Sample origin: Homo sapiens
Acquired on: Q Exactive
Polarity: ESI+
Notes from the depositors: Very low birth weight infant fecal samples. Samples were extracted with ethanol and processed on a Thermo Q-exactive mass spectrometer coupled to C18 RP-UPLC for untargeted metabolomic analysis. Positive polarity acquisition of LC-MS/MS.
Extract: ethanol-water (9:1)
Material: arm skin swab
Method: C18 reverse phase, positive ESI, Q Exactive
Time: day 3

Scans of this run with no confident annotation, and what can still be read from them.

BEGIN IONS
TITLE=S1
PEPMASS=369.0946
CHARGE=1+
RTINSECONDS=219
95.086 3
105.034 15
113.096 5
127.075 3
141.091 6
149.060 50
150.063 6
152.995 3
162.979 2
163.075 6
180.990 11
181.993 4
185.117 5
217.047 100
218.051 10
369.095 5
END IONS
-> Ion C18H18NaO7+, likely [M+Na]+ of C18H18O7; structure open. This ion alone may not settle the call.
Annotated peaks: 369.095 = precursor; 217.047 = C10H10NaO4+ loss of C8H8O3; 163.075 = C10H11O2+; 149.060 = C9H9O2+; 141.091 = C8H13O2+; 113.096 = C7H13O+; 105.034 = C7H5O+

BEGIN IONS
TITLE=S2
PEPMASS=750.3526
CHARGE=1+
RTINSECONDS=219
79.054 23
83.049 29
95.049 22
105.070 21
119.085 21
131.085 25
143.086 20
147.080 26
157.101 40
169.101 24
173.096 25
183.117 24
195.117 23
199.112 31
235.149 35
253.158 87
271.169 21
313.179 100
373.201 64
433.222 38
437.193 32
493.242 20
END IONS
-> Ion formula probably C34H56NO17+. This scan alone may not settle the call.
Annotated peaks: 493.242 = C26H37O9+; 433.222 = C24H33O7+; 373.201 = C22H29O5+; 313.179 = C20H25O3+; 271.169 = C18H23O2+; 253.158 = C18H21O+; 235.149 = C18H19+; 199.112 = C14H15O+; 195.117 = C15H15+; 183.117 = C14H15+; 173.096 = C12H13O+; 169.101 = C13H13+; 157.101 = C12H13+; 147.080 = C10H11O+; 143.086 = C11H11+; 131.085 = C10H11+; 119.085 = C9H11+; 105.070 = C8H9+; 95.049 = C6H7O+; 83.049 = C5H7O+; 79.054 = C6H7+

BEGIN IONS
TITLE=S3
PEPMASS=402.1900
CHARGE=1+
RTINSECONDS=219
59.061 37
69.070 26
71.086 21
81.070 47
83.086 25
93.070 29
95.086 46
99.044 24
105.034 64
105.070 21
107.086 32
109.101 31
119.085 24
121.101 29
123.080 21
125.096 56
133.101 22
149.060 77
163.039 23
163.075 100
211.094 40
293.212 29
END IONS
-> Ion formula probably C22H28NO6+. This ion alone may not settle the call.
Annotated peaks: 163.075 = C10H11O2+; 163.039 = C9H7O3+; 149.060 = C9H9O2+; 133.101 = C10H13+; 125.096 = C8H13O+; 123.080 = C8H11O+; 121.101 = C9H13+; 119.085 = C9H11+; 109.101 = C8H13+; 107.086 = C8H11+; 105.070 = C8H9+; 105.034 = C7H5O+; 99.044 = C5H7O2+; 95.086 = C7H11+; 93.070 = C7H9+; 83.086 = C6H11+; 81.070 = C6H9+; 71.086 = C5H11+; 69.070 = C5H9+

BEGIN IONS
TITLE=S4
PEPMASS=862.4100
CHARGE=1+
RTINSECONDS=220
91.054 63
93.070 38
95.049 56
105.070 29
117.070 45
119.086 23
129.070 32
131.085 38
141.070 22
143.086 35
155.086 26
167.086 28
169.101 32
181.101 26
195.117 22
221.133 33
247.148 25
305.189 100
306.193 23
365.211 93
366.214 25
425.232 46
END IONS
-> Small ions: 169.101 C13H13+, 155.086 C12H11+, 143.086 C11H11+, 141.070 C11H9+, 131.085 C10H11+, 129.070 C10H9+, 119.086 C9H11+, 117.070 C9H9+, 105.070 C8H9+, 93.070 C7H9+, 91.054 C7H7+. Often a marker: 91.054 (benzyl or tropylium); isomers are possible. No formula scored well. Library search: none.

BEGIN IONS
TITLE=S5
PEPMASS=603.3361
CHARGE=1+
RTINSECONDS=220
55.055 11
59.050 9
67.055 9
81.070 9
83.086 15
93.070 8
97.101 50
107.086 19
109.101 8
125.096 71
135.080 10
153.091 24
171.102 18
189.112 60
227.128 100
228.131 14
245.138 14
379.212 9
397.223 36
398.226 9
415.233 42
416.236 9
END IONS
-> Ion formula probably C30H51O12+.
Annotated peaks: 415.233 = C21H35O8+ loss of C9H16O4; 397.223 = C21H33O7+; 379.212 = C21H31O6+; 245.138 = C12H21O5+; 227.128 = C12H19O4+; 189.112 = C9H17O4+; 171.102 = C9H15O3+; 153.091 = C9H13O2+; 135.080 = C9H11O+; 125.096 = C8H13O+; 109.101 = C8H13+; 107.086 = C8H11+; 97.101 = C7H13+; 93.070 = C7H9+; 83.086 = C6H11+; 81.070 = C6H9+; 67.055 = C5H7+; 59.050 = C3H7O+; 55.055 = C4H7+

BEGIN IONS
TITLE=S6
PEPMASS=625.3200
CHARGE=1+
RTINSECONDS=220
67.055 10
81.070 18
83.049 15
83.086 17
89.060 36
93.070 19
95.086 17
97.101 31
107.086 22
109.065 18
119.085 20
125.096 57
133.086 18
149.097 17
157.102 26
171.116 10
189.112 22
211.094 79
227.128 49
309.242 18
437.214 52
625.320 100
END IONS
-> Ion formula probably C30H50NaO12+.
Annotated peaks: 625.320 = precursor; 437.214 = C21H34NaO8+ loss of C9H16O4; 227.128 = C12H19O4+; 211.094 = C9H16NaO4+; 189.112 = C9H17O4+; 171.116 = C13H15+; 157.102 = C12H13+; 149.097 = C10H13O+; 133.086 = C6H13O3+; 125.096 = C8H13O+; 119.085 = C9H11+; 109.065 = C7H9O+; 107.086 = C8H11+; 97.101 = C7H13+; 95.086 = C7H11+; 93.070 = C7H9+; 89.060 = C4H9O2+; 83.086 = C6H11+; 83.049 = C5H7O+; 81.070 = C6H9+; 67.055 = C5H7+

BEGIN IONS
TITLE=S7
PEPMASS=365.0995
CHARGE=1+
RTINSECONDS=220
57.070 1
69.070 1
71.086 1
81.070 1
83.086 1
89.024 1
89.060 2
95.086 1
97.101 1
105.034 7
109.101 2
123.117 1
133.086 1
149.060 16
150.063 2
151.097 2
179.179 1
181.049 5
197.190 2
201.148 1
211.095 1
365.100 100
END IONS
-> Ion formula probably C19H18NaO6+.
Candidates for C19H18O6 [M+Na]+, with the chance of each: 0.17 2-[2-(2-oxo-2-phenylacetyl)oxyethoxy]ethyl benzoate, O=C(OCCOCCOC(=O)c1ccccc1)C(=O)c1ccccc1; 0.83 other
Annotated peaks: 365.100 = precursor; 181.049 = C9H9O4+ loss of C10H9NaO2; 149.060 = C9H9O2+; 109.101 = C8H13+; 105.034 = C7H5O+; 97.101 = C7H13+; 95.086 = C7H11+; 89.060 = C4H9O2+; 89.024 = C3H5O3+; 83.086 = C6H11+; 81.070 = C6H9+; 71.086 = C5H11+; 69.070 = C5H9+; 57.070 = C4H9+

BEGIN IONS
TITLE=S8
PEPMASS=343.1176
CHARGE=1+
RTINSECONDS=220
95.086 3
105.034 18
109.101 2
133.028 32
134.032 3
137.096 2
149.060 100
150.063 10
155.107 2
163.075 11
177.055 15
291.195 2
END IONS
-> Ion C19H19O6+, likely [M+H]+ of C19H18O6; structure open.
Candidates for C19H18O6 [M+H]+, with the chance of each: 0.25 2-[2-(2-oxo-2-phenylacetyl)oxyethoxy]ethyl benzoate, O=C(OCCOCCOC(=O)c1ccccc1)C(=O)c1ccccc1; 0.04 [3-(2-benzoyloxyethoxy)-3-oxopropyl] benzoate, O=C(CCOC(=O)c1ccccc1)OCCOC(=O)c1ccccc1; 0.71 other
Annotated peaks: 177.055 = C10H9O3+ loss of C9H10O3; 163.075 = C10H11O2+ loss of C9H8O4; 149.060 = C9H9O2+ loss of C10H10O4; 133.028 = C8H5O2+; 105.034 = C7H5O+
